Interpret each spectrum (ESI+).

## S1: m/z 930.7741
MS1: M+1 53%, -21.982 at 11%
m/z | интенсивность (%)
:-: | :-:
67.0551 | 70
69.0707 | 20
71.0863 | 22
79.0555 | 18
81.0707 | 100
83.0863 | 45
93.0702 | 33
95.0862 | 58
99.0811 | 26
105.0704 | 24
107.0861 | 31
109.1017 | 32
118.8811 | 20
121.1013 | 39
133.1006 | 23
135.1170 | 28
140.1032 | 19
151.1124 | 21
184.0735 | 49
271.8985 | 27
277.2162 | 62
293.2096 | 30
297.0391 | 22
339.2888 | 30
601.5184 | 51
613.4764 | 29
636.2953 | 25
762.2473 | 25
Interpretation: By mass alone: 135.1170 C10H15+, 121.1013 C9H13+, 109.1017 C8H13+, 107.0861 C8H11+, 105.0704 C8H9+, 99.0811 C6H11O+, 95.0862 C7H11+, 93.0702 C7H9+, 83.0863 C6H11+, 81.0707 C6H9+, 71.0863 C5H11+, 69.0707 C5H9+, 67.0551 C5H7+. No formula scored well. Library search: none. tR 3.2 min. CE 30.

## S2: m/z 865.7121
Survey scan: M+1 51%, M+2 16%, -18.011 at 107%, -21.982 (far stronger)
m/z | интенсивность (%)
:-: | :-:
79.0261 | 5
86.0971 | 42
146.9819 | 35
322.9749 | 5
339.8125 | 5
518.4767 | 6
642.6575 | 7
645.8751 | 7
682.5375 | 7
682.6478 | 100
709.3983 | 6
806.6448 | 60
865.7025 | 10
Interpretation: A weak lead: SM 44:1;O2, C49H99N2O6P, [M+Na]+. Confidence 0.59. tR 3.3 min. CE 30.
Peaks:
- 86.0971 C5H12N+
- 806.6448 C46H90NNaO6P+ loss of C3H9N

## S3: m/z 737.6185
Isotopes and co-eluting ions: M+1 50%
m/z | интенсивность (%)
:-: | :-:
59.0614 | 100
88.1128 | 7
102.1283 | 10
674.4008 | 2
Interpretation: Ion formula probably C47H81N2O4+. Another ion of the same compound would help confirm this. Confidence 0.86. tR 3.3 min. CE 30.
Peaks:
- 59.0614 C2H7N2+
- 88.1128 C5H14N+
- 102.1283 C6H16N+

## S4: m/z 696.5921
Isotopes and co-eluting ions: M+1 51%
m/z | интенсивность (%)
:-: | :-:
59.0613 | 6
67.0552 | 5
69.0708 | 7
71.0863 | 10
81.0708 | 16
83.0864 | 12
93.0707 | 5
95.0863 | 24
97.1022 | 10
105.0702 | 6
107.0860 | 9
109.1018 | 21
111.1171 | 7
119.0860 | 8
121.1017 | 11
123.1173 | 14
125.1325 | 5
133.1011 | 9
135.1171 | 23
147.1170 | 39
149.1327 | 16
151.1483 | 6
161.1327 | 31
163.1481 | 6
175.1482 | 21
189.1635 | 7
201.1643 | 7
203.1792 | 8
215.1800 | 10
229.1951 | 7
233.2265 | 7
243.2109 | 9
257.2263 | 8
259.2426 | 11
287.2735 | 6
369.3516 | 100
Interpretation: C45H78NO4+; most likely C45H74O4 as [M+NH4]+. No structure assigned. Likely class: Steroids and steroid derivatives. Confidence 0.86. tR 3.3 min. CE 30.
Peaks:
- 67.0552 C5H7+
- 69.0708 C5H9+
- 71.0863 C5H11+
- 81.0708 C6H9+
- 83.0864 C6H11+
- 93.0707 C7H9+
- 95.0863 C7H11+
- 97.1022 C7H13+
- 105.0702 C8H9+
- 107.0860 C8H11+
- 109.1018 C8H13+
- 111.1171 C8H15+
- 119.0860 C9H11+
- 121.1017 C9H13+
- 123.1173 C9H15+
- 125.1325 C9H17+
- 133.1011 C10H13+
- 135.1171 C10H15+
- 147.1170 C11H15+
- 149.1327 C11H17+
- 151.1483 C11H19+
- 161.1327 C12H17+
- 163.1481 C12H19+
- 175.1482 C13H19+
- 201.1643 C15H21+
- 215.1800 C16H23+
- 243.2109 C18H27+
- 259.2426 C19H31+
- 287.2735 C21H35+

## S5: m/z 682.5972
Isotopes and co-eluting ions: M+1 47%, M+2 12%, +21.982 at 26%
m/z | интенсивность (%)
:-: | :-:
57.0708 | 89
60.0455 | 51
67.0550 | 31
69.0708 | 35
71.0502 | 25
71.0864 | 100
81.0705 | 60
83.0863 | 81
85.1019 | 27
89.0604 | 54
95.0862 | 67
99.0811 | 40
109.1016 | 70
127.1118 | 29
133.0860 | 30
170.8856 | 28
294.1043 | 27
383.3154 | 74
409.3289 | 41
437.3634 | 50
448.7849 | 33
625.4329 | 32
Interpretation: Ion formula probably C41H80NO6+. Confidence 0.81. tR 3.3 min. CE 30.
Peaks:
- 57.0708 C4H9+
- 67.0550 C5H7+
- 69.0708 C5H9+
- 71.0502 C4H7O+
- 71.0864 C5H11+
- 81.0705 C6H9+
- 83.0863 C6H11+
- 85.1019 C6H13+
- 95.0862 C7H11+
- 99.0811 C6H11O+
- 109.1016 C8H13+
- 127.1118 C8H15O+
- 437.3634 C27H49O4+

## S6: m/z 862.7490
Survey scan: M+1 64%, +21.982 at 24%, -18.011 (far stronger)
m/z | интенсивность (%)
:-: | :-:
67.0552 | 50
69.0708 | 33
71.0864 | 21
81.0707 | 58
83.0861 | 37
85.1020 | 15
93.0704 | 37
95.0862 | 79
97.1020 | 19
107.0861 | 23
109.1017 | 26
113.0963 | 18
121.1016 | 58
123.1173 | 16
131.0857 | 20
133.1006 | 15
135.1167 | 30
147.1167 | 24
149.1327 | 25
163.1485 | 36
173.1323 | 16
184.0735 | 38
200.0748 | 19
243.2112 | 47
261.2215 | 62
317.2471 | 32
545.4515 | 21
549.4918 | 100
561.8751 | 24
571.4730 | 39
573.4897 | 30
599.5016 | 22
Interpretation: By mass alone: 163.1485 C12H19+, 149.1327 C11H17+, 131.0857 C10H11+, 123.1173 C9H15+, 121.1016 C9H13+, 109.1017 C8H13+, 107.0861 C8H11+, 97.1020 C7H13+, 95.0862 C7H11+, 93.0704 C7H9+, 85.1020 C6H13+, 83.0861 C6H11+, 81.0707 C6H9+, 71.0864 C5H11+, 69.0708 C5H9+, 67.0552 C5H7+. No formula scored well. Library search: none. tR 3.3 min. CE 30.

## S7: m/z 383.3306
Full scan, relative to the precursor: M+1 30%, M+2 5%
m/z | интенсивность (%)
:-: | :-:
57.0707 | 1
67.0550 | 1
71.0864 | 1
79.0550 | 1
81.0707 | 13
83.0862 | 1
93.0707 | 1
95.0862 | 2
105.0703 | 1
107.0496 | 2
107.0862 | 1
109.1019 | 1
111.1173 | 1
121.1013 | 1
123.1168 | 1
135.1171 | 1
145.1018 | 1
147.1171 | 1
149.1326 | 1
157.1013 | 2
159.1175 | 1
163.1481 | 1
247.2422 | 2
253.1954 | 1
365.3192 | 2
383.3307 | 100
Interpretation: [M+H]+ of C27H42O; a weak lead is 3,5-cholestadien-7-one, CC(C)CCCC(C)C1CCC2C3C(=O)C=C4C=CCCC4(C)C3CCC12C or something close to it. Likely class: Steroids and steroid derivatives. Confidence 0.51. tR 3.3 min. CE 30.
Peaks:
- 57.0707 C4H9+
- 67.0550 C5H7+
- 71.0864 C5H11+
- 79.0550 C6H7+
- 81.0707 C6H9+
- 83.0862 C6H11+
- 93.0707 C7H9+
- 95.0862 C7H11+
- 105.0703 C8H9+
- 107.0496 C7H7O+
- 107.0862 C8H11+
- 109.1019 C8H13+
- 111.1173 C8H15+
- 121.1013 C9H13+
- 123.1168 C9H15+
- 135.1171 C10H15+
- 145.1018 C11H13+
- 147.1171 C11H15+
- 149.1326 C11H17+
- 157.1013 C12H13+
- 159.1175 C12H15+
- 163.1481 C12H19+
- 247.2422 C18H31+
- 253.1954 C19H25+
- 383.3307 precursor
Candidates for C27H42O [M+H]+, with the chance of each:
- 3,5-cholestadien-7-one, CC(C)CCCC(C)C1CCC2C3C(=O)C=C4C=CCCC4(C)C3CCC12C: 41%
- CC(C)CCCC(C)C1CCC2C3=CC=C4CC(=O)CCC4(C)C3CCC21C: 20%
- CC(C)CCCC(C)C1CCC2C3=CC(=O)C4CC=CCC4(C)C3CCC21C: 6%
- none of these: 33%

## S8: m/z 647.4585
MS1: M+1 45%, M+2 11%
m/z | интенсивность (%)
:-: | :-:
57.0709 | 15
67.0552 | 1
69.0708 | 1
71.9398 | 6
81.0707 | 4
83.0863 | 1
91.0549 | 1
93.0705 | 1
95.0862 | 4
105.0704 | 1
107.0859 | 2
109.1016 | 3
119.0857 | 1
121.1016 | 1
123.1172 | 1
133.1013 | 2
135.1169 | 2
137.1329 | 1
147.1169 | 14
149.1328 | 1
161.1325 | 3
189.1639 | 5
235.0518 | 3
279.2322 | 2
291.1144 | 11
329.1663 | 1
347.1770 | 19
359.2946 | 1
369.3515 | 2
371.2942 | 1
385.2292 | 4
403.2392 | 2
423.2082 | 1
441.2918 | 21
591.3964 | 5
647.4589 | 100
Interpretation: Ion formula C42H64O3P+; adduct and structure open. This scan alone may not settle the call. tR 3.3 min. CE 30.

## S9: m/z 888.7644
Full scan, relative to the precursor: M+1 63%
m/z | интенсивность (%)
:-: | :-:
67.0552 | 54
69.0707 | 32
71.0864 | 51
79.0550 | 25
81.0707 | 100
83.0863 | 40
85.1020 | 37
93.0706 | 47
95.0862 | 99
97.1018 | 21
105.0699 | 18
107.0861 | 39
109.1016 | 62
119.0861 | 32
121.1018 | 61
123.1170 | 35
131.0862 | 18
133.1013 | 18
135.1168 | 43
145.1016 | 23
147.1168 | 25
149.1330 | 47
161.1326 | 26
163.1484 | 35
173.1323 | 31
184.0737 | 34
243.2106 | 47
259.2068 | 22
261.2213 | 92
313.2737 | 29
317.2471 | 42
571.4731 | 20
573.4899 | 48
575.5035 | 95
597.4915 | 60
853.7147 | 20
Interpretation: By mass alone: 163.1484 C12H19+, 161.1326 C12H17+, 149.1330 C11H17+, 145.1016 C11H13+, 135.1168 C10H15+, 133.1013 C10H13+, 131.0862 C10H11+, 123.1170 C9H15+, 121.1018 C9H13+, 119.0861 C9H11+, 109.1016 C8H13+, 107.0861 C8H11+, 105.0699 C8H9+, 97.1018 C7H13+, 95.0862 C7H11+, 93.0706 C7H9+, 85.1020 C6H13+, 83.0863 C6H11+, 81.0707 C6H9+, 79.0550 C6H7+, 71.0864 C5H11+, 69.0707 C5H9+, 67.0552 C5H7+. No formula scored well. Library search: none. tR 3.3 min. CE 30.

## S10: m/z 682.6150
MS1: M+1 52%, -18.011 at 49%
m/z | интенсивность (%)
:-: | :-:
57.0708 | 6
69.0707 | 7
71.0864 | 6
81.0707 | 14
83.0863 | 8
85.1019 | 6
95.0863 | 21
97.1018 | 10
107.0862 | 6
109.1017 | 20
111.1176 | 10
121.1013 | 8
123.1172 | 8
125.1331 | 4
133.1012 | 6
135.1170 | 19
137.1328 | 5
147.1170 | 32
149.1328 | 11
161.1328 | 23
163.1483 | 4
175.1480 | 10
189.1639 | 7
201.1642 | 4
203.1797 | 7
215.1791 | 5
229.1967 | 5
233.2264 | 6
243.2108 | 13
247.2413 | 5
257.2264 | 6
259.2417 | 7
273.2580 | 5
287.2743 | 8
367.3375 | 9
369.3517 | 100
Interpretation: Ion formula C45H80NO3+; adduct and structure open. Confidence 0.95. tR 3.3 min. CE 30.
Peaks:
- 57.0708 C4H9+
- 69.0707 C5H9+
- 71.0864 C5H11+
- 81.0707 C6H9+
- 83.0863 C6H11+
- 85.1019 C6H13+
- 95.0863 C7H11+
- 97.1018 C7H13+
- 107.0862 C8H11+
- 109.1017 C8H13+
- 111.1176 C8H15+
- 121.1013 C9H13+
- 123.1172 C9H15+
- 133.1012 C10H13+
- 135.1170 C10H15+
- 137.1328 C10H17+
- 147.1170 C11H15+
- 149.1328 C11H17+
- 161.1328 C12H17+
- 163.1483 C12H19+
- 189.1639 C14H21+
- 201.1642 C15H21+
- 203.1797 C15H23+
- 229.1967 C17H25+
- 273.2580 C20H33+
- 287.2743 C21H35+
- 367.3375 C27H43+

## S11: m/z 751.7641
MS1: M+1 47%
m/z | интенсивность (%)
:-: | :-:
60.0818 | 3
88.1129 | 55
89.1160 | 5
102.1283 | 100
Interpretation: Formula candidates: C48H99N2O3+, score 0.57. The first would be C48H98N2O3 as [M+H]+. Assuming C48H99N2O3+: fragment formulas: 102.1283 C6H16N+, 88.1129 C5H14N+. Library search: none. tR 3.3 min. CE 30.

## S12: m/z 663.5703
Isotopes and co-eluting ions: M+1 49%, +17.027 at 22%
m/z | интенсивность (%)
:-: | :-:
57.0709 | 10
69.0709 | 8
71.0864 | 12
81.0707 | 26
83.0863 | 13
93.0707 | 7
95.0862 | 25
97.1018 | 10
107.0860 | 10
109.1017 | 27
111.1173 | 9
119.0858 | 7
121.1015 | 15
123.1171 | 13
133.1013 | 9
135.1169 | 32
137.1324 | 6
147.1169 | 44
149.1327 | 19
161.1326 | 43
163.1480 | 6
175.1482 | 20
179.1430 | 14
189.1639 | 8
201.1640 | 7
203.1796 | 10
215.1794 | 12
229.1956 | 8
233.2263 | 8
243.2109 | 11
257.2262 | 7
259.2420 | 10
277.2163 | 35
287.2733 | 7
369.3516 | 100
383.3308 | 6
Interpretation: Ion formula C45H75O3+; adduct and structure open. Likely class: Steroids and steroid derivatives. Confidence 0.97. tR 3.3 min. CE 30.
Peaks:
- 57.0709 C4H9+
- 69.0709 C5H9+
- 71.0864 C5H11+
- 81.0707 C6H9+
- 83.0863 C6H11+
- 93.0707 C7H9+
- 95.0862 C7H11+
- 97.1018 C7H13+
- 107.0860 C8H11+
- 109.1017 C8H13+
- 111.1173 C8H15+
- 119.0858 C9H11+
- 121.1015 C9H13+
- 123.1171 C9H15+
- 133.1013 C10H13+
- 135.1169 C10H15+
- 137.1324 C10H17+
- 147.1169 C11H15+
- 149.1327 C11H17+
- 161.1326 C12H17+
- 163.1480 C12H19+
- 175.1482 C13H19+
- 189.1639 C14H21+
- 201.1640 C15H21+
- 203.1796 C15H23+
- 229.1956 C17H25+
- 243.2109 C18H27+

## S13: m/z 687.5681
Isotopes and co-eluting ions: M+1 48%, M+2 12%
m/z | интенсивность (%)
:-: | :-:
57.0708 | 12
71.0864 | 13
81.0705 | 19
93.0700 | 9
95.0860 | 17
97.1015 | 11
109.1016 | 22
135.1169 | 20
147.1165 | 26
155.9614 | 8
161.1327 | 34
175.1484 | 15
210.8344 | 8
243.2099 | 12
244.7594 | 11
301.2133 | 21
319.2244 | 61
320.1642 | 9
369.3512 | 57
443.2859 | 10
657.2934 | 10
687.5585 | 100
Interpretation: By mass alone: 161.1327 C12H17+, 135.1169 C10H15+, 109.1016 C8H13+, 97.1015 C7H13+, 95.0860 C7H11+, 93.0700 C7H9+, 81.0705 C6H9+, 71.0864 C5H11+, 57.0708 C4H9+. Formula candidates: C42H75N2O5+, score 0.19. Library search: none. tR 3.3 min. CE 30.

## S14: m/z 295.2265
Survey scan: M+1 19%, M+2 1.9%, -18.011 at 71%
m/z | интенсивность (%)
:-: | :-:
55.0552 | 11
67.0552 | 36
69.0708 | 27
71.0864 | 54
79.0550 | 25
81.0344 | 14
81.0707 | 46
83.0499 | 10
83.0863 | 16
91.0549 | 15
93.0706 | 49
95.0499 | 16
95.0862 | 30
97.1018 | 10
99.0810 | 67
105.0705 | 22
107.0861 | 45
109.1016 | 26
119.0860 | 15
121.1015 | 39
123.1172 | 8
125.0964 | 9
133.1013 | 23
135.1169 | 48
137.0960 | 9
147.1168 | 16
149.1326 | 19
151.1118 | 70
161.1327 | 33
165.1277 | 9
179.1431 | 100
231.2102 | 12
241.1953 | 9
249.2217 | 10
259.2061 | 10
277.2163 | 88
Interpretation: C18H31O3+; most likely C18H30O3 as [M+H]+. No structure assigned. Confidence 0.89. tR 3.4 min. CE 30.
Peaks:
- 55.0552 C4H7+
- 67.0552 C5H7+
- 69.0708 C5H9+
- 71.0864 C5H11+
- 79.0550 C6H7+
- 81.0344 C5H5O+
- 81.0707 C6H9+
- 83.0499 C5H7O+
- 83.0863 C6H11+
- 91.0549 C7H7+
- 93.0706 C7H9+
- 95.0499 C6H7O+
- 95.0862 C7H11+
- 97.1018 C7H13+
- 99.0810 C6H11O+
- 105.0705 C8H9+
- 107.0861 C8H11+
- 109.1016 C8H13+
- 119.0860 C9H11+
- 121.1015 C9H13+
- 123.1172 C9H15+
- 125.0964 C8H13O+
- 133.1013 C10H13+
- 135.1169 C10H15+
- 137.0960 C9H13O+
- 147.1168 C11H15+
- 149.1326 C11H17+
- 151.1118 C10H15O+
- 161.1327 C12H17+
- 165.1277 C11H17O+
- 179.1431 C12H19O+
- 241.1953 C18H25+ loss of 3 H2O
- 249.2217 C17H29O+ loss of CH2O2
- 259.2061 C18H27O+ loss of 2 H2O

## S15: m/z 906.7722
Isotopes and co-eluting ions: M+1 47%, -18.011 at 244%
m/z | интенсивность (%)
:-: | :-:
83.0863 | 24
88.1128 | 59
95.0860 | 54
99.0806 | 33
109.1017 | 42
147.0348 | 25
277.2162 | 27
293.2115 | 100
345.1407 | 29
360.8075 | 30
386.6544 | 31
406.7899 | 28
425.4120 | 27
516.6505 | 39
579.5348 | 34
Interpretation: By mass alone: 109.1017 C8H13+, 95.0860 C7H11+, 88.1128 C5H14N+, 83.0863 C6H11+. No formula scored well. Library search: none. tR 3.4 min. CE 30.

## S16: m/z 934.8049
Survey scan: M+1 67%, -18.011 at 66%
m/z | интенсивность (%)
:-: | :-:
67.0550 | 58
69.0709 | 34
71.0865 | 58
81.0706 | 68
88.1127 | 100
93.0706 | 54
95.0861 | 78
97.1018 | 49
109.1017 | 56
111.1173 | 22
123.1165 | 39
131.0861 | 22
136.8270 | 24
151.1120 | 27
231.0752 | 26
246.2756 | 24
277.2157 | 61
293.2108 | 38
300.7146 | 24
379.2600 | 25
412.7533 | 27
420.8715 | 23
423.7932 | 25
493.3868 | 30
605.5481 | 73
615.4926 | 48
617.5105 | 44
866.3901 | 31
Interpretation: By mass alone: 131.0861 C10H11+, 111.1173 C8H15+, 109.1017 C8H13+, 97.1018 C7H13+, 95.0861 C7H11+, 93.0706 C7H9+, 88.1127 C5H14N+, 81.0706 C6H9+, 71.0865 C5H11+, 69.0709 C5H9+, 67.0550 C5H7+. No formula scored well. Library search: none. tR 3.4 min. CE 30.

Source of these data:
Species: Homo sapiens
MS platform: Thermo Q Exactive Orbitrap
Clinical group: healthy control
Method: reversed-phase C18, positive mode
Extract: methanol
Material: whole blood
Sample metadata: chromatography: Reversed phase; Phenomenex Kinetex C18 (30 x 2.1mm,1.7um); disease state: Healthy control
Project: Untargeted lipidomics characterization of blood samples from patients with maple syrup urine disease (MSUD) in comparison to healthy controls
